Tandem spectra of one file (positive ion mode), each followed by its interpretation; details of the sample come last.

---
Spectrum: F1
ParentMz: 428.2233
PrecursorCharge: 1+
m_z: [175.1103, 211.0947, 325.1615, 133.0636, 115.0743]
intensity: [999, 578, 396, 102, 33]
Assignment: Formula candidates: C21H34NO8+, score 0.79. Top candidate: [M+NH4]+ of C21H30O8. If C21H34NO8+: assigned ions: 325.1615 C17H25O6+, 211.0947 C11H15O4+, 175.1103 C12H15O+, 133.0636 C9H9O+. RT 328 s.

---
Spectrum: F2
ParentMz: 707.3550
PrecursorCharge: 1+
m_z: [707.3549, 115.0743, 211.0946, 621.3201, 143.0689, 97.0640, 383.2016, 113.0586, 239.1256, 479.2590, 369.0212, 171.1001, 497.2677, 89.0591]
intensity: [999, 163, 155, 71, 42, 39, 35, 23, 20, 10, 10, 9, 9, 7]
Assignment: Formula candidates: C35H56NaO13+, score 0.55. Top candidate: [M+Na]+ of C35H56O13. If C35H56NaO13+: main product ions: 497.2677 C24H42NaO9+, 239.1256 C13H19O4+, 211.0946 C11H15O4+, 171.1001 C9H15O3+, 143.0689 C7H11O3+, 115.0743 C6H11O2+, 113.0586 C6H9O2+, 97.0640 C6H9O+, 89.0591 C4H9O2+. RT 339 s.

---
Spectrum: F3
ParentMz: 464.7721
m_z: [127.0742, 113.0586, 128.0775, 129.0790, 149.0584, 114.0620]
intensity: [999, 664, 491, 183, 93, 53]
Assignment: Small ions: 127.0742 C7H11O2+, 113.0586 C6H9O2+. RT 339 s.

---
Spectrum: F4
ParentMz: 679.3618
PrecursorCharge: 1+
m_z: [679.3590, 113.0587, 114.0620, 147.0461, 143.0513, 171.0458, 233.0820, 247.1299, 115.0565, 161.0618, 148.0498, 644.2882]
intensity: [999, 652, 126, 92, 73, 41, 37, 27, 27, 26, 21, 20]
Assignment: Ion formula probably C36H55O12+. RT 344 s.
Fragment ions: 679.3590 C36H55O12+ (precursor); 247.1299 C15H19O3+; 113.0587 C6H9O2+

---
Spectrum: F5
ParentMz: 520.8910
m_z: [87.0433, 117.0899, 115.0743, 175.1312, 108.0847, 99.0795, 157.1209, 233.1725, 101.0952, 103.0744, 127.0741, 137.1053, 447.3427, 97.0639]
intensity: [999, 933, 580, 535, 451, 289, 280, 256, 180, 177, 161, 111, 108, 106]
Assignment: Small ions: 157.1209 C9H17O2+, 127.0741 C7H11O2+, 117.0899 C6H13O2+, 115.0743 C6H11O2+, 103.0744 C5H11O2+, 101.0952 C6H13O+, 99.0795 C6H11O+, 97.0639 C6H9O+, 87.0433 C4H7O2+. RT 361 s.

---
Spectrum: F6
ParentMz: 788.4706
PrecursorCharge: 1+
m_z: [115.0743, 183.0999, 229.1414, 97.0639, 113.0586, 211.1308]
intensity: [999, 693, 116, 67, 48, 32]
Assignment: Small ions: 115.0743 C6H11O2+, 97.0639 C6H9O+. RT 363 s.

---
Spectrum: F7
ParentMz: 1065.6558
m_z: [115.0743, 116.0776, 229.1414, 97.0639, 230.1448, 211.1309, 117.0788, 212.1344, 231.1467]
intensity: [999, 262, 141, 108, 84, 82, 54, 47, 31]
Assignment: Small ions: 115.0743 C6H11O2+, 97.0639 C6H9O+. RT 366 s.

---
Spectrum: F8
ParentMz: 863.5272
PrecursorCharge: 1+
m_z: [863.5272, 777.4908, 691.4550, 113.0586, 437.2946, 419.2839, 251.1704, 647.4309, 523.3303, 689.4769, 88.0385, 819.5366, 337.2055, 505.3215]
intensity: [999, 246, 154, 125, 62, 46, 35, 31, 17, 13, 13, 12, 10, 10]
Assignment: Small ions: 113.0586 C6H9O2+, 88.0385 C3H6NO2+. RT 371 s.

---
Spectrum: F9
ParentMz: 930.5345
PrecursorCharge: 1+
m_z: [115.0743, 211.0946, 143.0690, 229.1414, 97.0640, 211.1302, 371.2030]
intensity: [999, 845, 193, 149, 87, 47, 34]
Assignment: Small ions: 143.0690 C7H11O3+, 115.0743 C6H11O2+, 97.0640 C6H9O+. RT 377 s.

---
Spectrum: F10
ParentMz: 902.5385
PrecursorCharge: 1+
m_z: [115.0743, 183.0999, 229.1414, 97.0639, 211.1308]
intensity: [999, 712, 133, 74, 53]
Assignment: Ion formula probably C46H80NO16+. RT 380 s.
Fragment ions: 229.1414 C12H21O4+; 211.1308 C12H19O3+; 183.0999 C10H15O3+; 115.0743 C6H11O2+; 97.0639 C6H9O+

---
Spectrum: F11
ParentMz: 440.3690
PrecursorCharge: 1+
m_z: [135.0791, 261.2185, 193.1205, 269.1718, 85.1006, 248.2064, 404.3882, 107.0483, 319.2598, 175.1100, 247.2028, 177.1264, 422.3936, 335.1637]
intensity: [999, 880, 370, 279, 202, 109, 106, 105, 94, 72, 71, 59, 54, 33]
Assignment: Ion formula probably C26H50NO4+. RT 391 s.
Fragment ions: 269.1718 C15H25O4+; 193.1205 C12H17O2+; 177.1264 C12H17O+; 175.1100 C12H15O+; 135.0791 C9H11O+; 107.0483 C7H7O+; 85.1006 C6H13+

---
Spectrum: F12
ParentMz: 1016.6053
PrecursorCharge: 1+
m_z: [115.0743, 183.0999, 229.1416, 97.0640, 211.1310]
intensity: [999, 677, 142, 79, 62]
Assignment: Small ions: 115.0743 C6H11O2+, 97.0640 C6H9O+. RT 393 s.

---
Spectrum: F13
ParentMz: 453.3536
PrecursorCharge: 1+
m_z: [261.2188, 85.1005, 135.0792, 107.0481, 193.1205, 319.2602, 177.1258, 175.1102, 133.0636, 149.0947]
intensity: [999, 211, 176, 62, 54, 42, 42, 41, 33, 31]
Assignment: Formula candidates: C27H49O5+, score 0.86. If C27H49O5+: assigned ions: 319.2602 C21H35O2+, 261.2188 C18H29O+, 193.1205 C12H17O2+, 177.1258 C12H17O+, 175.1102 C12H15O+, 135.0792 C9H11O+, 107.0481 C7H7O+, 85.1005 C6H13+. RT 403 s.

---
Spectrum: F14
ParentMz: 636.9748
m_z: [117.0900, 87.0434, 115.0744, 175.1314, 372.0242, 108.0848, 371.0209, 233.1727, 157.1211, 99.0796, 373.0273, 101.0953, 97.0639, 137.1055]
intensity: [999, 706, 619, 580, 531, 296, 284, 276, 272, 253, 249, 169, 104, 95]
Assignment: Small ions: 157.1211 C9H17O2+, 137.1055 C8H13N2+, 117.0900 C6H13O2+, 115.0744 C6H11O2+, 101.0953 C6H13O+, 99.0796 C6H11O+, 97.0639 C6H9O+, 87.0434 C4H7O2+. RT 406 s.

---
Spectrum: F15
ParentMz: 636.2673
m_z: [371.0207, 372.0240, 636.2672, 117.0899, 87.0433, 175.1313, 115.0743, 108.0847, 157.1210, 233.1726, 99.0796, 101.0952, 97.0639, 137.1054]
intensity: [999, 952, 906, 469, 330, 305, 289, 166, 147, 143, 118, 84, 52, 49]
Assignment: Small ions: 157.1210 C9H17O2+, 117.0899 C6H13O2+, 115.0743 C6H11O2+, 101.0952 C6H13O+, 99.0796 C6H11O+, 97.0639 C6H9O+, 87.0433 C4H7O2+. RT 407 s.

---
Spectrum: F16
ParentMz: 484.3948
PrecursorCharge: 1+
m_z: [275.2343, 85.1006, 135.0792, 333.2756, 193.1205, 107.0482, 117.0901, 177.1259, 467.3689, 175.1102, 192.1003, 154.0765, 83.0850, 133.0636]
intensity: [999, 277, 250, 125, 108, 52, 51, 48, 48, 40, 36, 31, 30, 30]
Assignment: Composition C28H54NO5+; not identified further. A better scan would help confirm this. Much of the strong signal is not assigned to this ion. RT 412 s.

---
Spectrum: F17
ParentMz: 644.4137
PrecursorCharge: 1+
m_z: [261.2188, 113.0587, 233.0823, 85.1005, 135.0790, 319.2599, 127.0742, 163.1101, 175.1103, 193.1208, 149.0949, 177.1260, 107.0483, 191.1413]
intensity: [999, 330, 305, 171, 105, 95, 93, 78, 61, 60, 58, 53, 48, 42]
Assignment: Formula candidates: C34H62NO8S+, score 0.10. Small ions: 149.0949 C10H13O+, 127.0742 C7H11O2+, 113.0587 C6H9O2+, 85.1005 C6H13+. RT 415 s.

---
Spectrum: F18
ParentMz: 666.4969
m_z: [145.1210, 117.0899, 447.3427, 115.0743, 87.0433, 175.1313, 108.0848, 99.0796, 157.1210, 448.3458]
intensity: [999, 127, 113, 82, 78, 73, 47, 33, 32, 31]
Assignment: Small ions: 145.1210 C8H17O2+, 117.0899 C6H13O2+, 115.0743 C6H11O2+, 87.0433 C4H7O2+. RT 418 s.

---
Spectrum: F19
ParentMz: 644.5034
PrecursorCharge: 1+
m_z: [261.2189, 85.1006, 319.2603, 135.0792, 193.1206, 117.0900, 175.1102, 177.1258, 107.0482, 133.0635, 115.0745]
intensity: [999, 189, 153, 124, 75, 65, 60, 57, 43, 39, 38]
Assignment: Formula candidates: C36H70NO8+, score 0.85. If C36H70NO8+: peaks explained: 319.2603 C21H35O2+, 261.2189 C18H29O+, 193.1206 C12H17O2+, 177.1258 C12H17O+, 175.1102 C12H15O+, 135.0792 C9H11O+, 117.0900 C6H13O2+, 107.0482 C7H7O+, 85.1006 C6H13+. RT 434 s.

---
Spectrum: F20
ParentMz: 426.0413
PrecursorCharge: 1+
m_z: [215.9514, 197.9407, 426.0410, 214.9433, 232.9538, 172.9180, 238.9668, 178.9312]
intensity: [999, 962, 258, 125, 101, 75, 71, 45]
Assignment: Likely inorganic or metal-containing ion. RT 447 s.

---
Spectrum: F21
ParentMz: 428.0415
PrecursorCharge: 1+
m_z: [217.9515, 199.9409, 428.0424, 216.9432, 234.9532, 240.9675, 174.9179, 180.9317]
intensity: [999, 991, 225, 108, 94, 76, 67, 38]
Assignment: Likely inorganic or metal-containing ion. RT 452 s.

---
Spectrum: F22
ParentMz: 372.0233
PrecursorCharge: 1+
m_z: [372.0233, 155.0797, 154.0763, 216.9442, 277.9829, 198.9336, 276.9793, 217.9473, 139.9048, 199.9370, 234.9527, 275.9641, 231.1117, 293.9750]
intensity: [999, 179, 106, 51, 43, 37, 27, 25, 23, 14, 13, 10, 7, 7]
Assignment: Likely inorganic or metal-containing ion. RT 487 s.

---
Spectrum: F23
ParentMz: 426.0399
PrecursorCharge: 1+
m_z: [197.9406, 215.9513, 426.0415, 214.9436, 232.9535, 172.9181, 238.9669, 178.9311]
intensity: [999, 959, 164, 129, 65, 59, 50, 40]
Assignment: Likely inorganic or metal-containing ion. RT 582 s.

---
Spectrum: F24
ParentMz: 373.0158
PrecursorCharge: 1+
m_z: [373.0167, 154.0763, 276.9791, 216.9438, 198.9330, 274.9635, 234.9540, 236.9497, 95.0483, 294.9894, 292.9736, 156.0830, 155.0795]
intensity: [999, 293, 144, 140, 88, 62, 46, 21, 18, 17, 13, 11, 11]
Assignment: Likely inorganic or metal-containing ion. RT 586 s.

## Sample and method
Source: Homo sapiens
Mass spectrometer: Q Exactive
Run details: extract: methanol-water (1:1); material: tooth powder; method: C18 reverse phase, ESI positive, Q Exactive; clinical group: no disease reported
Project: phase2 1000 teeth
Keywords: Teeth, Stains
